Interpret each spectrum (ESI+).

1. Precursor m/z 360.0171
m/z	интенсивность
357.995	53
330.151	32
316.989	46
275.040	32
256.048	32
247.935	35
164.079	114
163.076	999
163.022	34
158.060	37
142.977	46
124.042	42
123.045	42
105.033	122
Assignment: No formula scored well. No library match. RT = 1.6 min

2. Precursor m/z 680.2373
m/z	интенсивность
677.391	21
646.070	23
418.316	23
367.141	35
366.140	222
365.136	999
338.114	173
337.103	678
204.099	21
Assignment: Candidate ion formulas, none certain: C28H42NO18+ (78% of fragment height); C35H38NO13+ (78% of fragment height). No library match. RT = 6.7 min

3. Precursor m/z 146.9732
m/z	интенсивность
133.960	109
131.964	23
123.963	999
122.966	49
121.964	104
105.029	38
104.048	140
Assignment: Reads as inorganic or metal-containing ion. RT = 7.3 min

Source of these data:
Species: Homo sapiens
Instrument: impact
Sample: extract: ethanol-water (9:1); time: day 24; method: C18 reverse phase, ESI positive, Maxis Impact HD; clinical group: healthy; material: feces
Project: Malawi Legume Study
Keywords: Stool, metabolomics
